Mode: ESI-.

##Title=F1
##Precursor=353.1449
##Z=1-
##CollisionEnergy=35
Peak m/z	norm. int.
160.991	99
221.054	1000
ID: Ion formula probably C14H25O10-. A better scan would help confirm this. Much of the strong signal is not assigned to this ion. RT = 28.4 min

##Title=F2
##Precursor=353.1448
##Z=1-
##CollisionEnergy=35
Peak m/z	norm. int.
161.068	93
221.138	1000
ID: Ion formula probably C14H25O10-. RT = 28.4 min

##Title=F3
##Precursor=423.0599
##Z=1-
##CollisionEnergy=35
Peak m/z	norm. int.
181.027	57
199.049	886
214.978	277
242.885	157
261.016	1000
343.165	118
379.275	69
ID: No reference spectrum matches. Ranked ion formulas (unconfirmed): C18H16ClN2O8- (score 0.22, explains 63%). RT = 27.7 min

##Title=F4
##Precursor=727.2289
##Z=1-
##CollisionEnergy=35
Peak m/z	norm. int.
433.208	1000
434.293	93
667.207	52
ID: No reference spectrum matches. Ranked ion formulas (unconfirmed): C23H44N4O20P- (score 0.51, explains 65%). RT = 28.6 min

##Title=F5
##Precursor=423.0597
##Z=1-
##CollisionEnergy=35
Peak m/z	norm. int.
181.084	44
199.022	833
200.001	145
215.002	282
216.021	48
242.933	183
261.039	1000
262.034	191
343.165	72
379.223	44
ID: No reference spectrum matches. No formula scored well. RT = 28.0 min

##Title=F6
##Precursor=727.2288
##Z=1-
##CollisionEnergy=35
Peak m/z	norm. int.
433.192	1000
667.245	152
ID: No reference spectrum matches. Ranked ion formulas (unconfirmed): C23H44N4O20P- (score 0.38, explains 68%). RT = 28.5 min

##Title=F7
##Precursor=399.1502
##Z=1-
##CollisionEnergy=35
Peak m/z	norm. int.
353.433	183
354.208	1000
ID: Ion formula probably C15H27O12-. This ion alone may not settle the call. Much of the strong signal is not assigned to this ion. RT = 28.4 min

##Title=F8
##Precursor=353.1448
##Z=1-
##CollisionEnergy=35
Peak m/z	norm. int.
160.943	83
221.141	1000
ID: Ion formula probably C14H25O10-. RT = 28.0 min

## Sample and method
Listed for the study as a whole: Petroselinum crispum, blank sample
MS platform: LTQ-FT (Thermo Fisher Scientific)
This injection: tissue: root; treatment: cultivation shelf grown, 15N labeled; cultivar: Paramount
Project: LC-MS analysis of parsley
Repository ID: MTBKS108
